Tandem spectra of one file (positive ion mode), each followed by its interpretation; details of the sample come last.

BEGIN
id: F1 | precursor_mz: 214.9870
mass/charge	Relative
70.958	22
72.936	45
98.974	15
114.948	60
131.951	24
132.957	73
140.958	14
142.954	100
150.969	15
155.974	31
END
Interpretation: Likely inorganic or metal-containing ion. Retention time: 2.7 min.

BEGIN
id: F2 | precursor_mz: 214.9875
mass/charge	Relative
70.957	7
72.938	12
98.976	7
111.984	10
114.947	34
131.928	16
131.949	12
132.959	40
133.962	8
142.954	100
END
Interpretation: Likely inorganic or metal-containing ion. Retention time: 3.0 min.

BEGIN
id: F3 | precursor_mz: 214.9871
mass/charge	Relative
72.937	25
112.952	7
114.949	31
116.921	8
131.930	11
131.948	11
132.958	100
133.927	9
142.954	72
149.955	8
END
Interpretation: Likely inorganic or metal-containing ion. Retention time: 3.0 min.

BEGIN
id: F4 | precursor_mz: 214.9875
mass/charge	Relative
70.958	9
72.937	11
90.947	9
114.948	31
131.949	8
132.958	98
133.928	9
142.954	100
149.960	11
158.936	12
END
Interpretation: Likely inorganic or metal-containing ion. Retention time: 3.1 min.

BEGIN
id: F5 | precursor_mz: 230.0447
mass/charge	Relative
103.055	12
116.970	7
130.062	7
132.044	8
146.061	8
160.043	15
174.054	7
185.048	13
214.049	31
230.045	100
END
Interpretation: Likely formula C12H7NO4 ([M+H]+, ion C12H8NO4+). Retention time: 3.5 min.

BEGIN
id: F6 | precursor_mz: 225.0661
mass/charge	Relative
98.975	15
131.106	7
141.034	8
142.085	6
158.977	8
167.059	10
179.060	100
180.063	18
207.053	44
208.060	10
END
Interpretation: [M+H]+ of C13H8N2O2, probably phenazine-1-carboxylic acid, O=C(O)c1cccc2nc3ccccc3nc12. This scan alone may not settle the call. Retention time: 4.3 min.
Structure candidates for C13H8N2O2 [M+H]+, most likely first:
87% phenazine-1-carboxylic acid, O=C(O)c1cccc2nc3ccccc3nc12
13% something else

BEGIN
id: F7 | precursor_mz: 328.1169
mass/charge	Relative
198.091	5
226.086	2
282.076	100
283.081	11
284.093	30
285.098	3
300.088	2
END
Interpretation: The ion is C18H18NO5+. This scan alone may not settle the call. Retention time: 4.6 min.

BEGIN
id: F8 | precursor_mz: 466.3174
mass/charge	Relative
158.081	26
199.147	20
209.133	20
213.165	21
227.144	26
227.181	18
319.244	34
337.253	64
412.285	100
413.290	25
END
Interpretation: [M+H]+ of C26H43NO6; probably glycocholic acid, CC(CCC(=O)NCC(=O)O)C1CCC2C3C(O)CC4CC(O)CCC4(C)C3CC(O)C12C or a near isomer. This scan alone may not settle the call. Retention time: 4.7 min.
Structure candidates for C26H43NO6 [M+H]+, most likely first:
39% glycocholic acid, CC(CCC(=O)NCC(=O)O)C1CCC2C3C(O)CC4CC(O)CCC4(C)C3CC(O)C12C
12% CC(CCC(=O)NCC(=O)O)C1CCC2C3(O)CCC4CC(O)CCC4(C)C3CC(O)C12C
5% CC(CCC(=O)NCC(=O)O)C1CCC2C3CC(O)C4CC(O)CCC4(C)C3CC(O)C12C
4% CC(CCC(=O)NCC(=O)O)C1CCC2C3CC(O)C4(O)CC(O)CCC4(C)C3CCC12C
40% something else

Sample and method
Mass spectrometer: impact
Study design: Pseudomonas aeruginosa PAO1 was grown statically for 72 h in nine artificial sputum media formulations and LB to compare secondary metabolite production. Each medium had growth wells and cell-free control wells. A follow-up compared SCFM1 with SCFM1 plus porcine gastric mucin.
Time: 72 h
Setting: static 24-well plate, 37 C
Run type: medium control
Medium: ASMDM artificial sputum medium
Title: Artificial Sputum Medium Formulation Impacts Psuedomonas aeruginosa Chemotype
Tags: artificial sputum medium, ASM, Biofilm
